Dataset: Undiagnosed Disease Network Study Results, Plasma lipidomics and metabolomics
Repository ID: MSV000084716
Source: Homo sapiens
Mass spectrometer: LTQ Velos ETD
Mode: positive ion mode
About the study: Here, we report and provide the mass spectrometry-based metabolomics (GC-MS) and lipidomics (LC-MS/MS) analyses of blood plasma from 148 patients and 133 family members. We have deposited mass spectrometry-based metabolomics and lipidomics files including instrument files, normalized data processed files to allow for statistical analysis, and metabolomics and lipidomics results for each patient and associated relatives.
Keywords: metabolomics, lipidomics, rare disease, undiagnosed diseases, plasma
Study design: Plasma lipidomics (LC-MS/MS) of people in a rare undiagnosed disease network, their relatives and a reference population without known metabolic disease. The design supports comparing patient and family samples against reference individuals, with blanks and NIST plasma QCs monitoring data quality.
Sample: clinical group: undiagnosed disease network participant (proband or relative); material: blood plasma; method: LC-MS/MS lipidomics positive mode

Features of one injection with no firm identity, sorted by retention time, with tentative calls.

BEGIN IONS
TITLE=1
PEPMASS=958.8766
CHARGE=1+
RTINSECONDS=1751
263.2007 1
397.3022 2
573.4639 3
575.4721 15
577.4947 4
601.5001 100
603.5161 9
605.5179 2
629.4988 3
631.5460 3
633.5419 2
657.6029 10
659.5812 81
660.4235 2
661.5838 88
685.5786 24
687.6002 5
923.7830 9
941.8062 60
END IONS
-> Ion formula probably C61H116NO6+. Much of the strong signal is not assigned to this ion.

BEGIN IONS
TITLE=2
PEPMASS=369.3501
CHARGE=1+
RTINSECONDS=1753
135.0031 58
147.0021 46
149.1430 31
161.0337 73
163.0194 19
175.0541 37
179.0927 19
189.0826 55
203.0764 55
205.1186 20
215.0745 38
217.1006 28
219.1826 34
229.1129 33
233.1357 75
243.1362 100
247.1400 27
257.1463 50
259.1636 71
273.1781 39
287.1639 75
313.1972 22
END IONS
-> Ion formula C27H45+; adduct and structure open. A better scan would help confirm this. Much of the strong signal is not assigned to this ion.

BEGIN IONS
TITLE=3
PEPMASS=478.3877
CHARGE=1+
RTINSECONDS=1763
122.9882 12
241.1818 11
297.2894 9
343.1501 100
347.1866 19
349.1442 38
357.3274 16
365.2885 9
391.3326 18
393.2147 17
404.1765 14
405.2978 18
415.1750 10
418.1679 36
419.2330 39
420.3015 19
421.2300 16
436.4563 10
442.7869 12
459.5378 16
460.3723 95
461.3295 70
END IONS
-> Ion formula probably C29H52NO4+. Much of the strong signal is not assigned to this ion.

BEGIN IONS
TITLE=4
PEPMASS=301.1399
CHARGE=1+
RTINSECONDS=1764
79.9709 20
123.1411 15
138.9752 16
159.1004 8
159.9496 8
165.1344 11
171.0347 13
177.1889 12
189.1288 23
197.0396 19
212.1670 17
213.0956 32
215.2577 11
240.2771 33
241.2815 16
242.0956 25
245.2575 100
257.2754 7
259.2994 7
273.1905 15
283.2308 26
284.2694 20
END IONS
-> Ion formula probably C16H22NaO4+. A better scan would help confirm this.

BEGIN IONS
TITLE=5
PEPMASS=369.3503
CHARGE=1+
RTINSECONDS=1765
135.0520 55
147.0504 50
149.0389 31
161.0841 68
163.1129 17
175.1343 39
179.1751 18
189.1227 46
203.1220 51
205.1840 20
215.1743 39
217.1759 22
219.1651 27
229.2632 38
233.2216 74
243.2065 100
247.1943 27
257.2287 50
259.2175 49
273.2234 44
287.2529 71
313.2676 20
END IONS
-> Ion formula probably C27H45+. A better scan would help confirm this. Much of the strong signal is not assigned to this ion.

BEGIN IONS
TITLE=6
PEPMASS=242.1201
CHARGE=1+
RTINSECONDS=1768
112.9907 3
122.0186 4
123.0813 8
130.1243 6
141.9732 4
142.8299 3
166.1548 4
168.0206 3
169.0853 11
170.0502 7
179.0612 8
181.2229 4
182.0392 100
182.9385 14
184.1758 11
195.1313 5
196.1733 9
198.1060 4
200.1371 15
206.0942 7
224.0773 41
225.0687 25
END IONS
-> Ion formula probably C12H20NO2S+. Much of the strong signal is not assigned to this ion.

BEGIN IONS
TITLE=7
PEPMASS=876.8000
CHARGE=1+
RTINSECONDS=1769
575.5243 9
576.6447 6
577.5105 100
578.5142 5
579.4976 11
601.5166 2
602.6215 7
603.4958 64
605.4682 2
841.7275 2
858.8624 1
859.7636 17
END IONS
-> Ion formula C55H106NO6+; adduct and structure open. A better scan would help confirm this.

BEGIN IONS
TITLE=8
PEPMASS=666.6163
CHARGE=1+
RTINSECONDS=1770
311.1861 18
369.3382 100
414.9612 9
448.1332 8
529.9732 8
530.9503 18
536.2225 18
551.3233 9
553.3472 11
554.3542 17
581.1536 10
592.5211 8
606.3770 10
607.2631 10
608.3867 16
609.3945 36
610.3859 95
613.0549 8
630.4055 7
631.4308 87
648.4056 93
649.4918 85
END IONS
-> Ion formula probably C45H80NO2+. A better scan would help confirm this. Much of the strong signal is not assigned to this ion.

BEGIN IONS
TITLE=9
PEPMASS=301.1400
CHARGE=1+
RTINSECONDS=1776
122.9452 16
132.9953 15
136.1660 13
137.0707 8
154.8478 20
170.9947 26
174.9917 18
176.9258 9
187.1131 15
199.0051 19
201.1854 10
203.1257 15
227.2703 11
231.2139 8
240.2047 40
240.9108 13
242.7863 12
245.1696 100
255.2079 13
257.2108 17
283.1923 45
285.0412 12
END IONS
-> Ion formula probably C16H22NaO4+. A better scan would help confirm this.

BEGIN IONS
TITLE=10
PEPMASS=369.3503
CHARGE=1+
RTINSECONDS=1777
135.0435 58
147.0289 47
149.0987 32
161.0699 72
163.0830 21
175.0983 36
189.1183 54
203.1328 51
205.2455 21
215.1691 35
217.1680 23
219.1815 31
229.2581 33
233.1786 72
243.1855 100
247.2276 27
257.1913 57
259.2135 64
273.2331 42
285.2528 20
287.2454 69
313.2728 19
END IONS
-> Ion formula C27H45+; adduct and structure open. A better scan would help confirm this. Much of the strong signal is not assigned to this ion.

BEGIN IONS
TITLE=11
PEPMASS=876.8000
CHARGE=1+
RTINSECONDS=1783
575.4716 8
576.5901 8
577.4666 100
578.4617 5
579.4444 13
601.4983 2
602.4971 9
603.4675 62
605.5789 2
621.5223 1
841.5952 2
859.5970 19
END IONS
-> Ion formula probably C55H106NO6+. A better scan would help confirm this.

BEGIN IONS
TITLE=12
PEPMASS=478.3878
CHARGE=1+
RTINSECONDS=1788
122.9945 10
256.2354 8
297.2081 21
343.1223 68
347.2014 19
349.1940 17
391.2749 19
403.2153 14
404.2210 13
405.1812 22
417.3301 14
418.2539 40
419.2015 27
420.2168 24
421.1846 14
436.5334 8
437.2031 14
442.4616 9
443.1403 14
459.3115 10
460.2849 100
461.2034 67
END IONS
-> Ion formula probably C29H52NO4+. Much of the strong signal is not assigned to this ion.

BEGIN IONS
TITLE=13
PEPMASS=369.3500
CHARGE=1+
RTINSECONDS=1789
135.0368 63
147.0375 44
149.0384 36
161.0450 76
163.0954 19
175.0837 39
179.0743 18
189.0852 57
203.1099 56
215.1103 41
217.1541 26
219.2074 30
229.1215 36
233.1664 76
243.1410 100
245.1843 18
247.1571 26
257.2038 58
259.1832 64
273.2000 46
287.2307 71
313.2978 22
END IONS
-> Ion formula C27H45+; adduct and structure open. A better scan would help confirm this. Much of the strong signal is not assigned to this ion.

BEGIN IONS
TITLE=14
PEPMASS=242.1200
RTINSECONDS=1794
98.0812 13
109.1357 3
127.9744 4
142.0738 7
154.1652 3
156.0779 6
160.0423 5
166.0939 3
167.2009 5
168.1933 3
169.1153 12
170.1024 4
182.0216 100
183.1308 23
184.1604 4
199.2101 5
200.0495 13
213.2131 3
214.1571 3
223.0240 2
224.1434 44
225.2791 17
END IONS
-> Ion formula probably C12H20NO2S+. A better scan would help confirm this. Much of the strong signal is not assigned to this ion.

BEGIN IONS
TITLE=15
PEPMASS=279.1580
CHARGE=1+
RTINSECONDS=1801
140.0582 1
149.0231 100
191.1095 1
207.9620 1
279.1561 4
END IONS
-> C16H23O4+; most likely C16H22O4 as [M+H]+. No structure assigned. Class: Benzene and substituted derivatives.
Chance of each structure for C16H22O4 [M+H]+: Dibutyl phthalate, CCCCOC(=O)c1ccccc1C(=O)OCCCC 27%; Diisobutyl phthalate, CC(C)COC(=O)c1ccccc1C(=O)OCC(C)C 6%; Octyl hydrogen phthalate, CCCCCCCCOC(=O)c1ccccc1C(=O)O 6%; not listed 61%
Peak formulas, by exact mass: 279.1561 C16H23O4+ precursor; 149.0231 C8H5O3+

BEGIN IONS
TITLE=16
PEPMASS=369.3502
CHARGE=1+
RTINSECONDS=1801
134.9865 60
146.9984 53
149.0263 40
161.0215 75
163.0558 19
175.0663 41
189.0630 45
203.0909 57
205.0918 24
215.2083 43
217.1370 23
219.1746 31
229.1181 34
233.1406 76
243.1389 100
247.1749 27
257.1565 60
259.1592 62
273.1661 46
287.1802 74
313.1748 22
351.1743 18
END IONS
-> Ion formula C27H45+; adduct and structure open. A better scan would help confirm this. Much of the strong signal is not assigned to this ion.

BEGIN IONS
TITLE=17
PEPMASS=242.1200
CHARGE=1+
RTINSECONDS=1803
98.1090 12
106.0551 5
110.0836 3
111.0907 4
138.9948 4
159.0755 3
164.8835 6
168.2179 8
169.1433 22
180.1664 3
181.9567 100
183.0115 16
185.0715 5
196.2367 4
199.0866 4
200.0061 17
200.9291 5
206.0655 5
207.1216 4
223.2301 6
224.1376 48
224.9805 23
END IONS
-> Ion formula probably C12H20NO2S+. A better scan would help confirm this. Much of the strong signal is not assigned to this ion.

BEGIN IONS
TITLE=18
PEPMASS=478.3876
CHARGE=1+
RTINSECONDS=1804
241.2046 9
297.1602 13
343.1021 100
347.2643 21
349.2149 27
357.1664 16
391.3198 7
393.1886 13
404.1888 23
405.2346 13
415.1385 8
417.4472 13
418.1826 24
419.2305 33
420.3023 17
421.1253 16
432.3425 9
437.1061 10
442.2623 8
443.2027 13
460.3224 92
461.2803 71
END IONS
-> Ion formula probably C29H52NO4+. Much of the strong signal is not assigned to this ion.

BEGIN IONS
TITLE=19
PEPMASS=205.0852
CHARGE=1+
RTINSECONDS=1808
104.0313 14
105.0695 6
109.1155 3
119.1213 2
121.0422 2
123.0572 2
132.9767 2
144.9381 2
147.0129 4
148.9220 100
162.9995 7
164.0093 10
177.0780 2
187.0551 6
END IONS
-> Ion formula probably C12H13O3+. A better scan would help confirm this. Much of the strong signal is not assigned to this ion.

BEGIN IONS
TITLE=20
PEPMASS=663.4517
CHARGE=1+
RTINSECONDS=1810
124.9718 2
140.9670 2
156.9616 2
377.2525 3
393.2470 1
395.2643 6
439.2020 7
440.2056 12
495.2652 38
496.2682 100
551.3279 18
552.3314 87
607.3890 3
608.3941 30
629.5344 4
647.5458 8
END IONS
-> [M+H]+ of C42H63O4P, probably Tris(2,4-di-tert-butylphenyl)phosphate, CC(C)(C)c1ccc(OP(=O)(Oc2ccc(C(C)(C)C)cc2C(C)(C)C)Oc2ccc(C(C)(C)C)cc2C(C)(C)C)c(C(C)(C)C)c1.

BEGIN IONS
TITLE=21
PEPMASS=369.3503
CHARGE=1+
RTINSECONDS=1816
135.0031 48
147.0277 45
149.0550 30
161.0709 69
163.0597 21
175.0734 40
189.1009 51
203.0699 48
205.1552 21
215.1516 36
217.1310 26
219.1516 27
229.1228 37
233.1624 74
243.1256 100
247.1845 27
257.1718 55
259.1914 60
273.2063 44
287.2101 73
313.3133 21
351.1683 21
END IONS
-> Ion formula C27H45+; adduct and structure open. A better scan would help confirm this. Much of the strong signal is not assigned to this ion.

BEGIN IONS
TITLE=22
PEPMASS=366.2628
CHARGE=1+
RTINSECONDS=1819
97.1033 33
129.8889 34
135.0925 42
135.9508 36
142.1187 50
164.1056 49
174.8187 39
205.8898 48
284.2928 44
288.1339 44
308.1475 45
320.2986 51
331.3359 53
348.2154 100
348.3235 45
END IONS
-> Ion formula probably C21H36NO4+. A better scan would help confirm this.
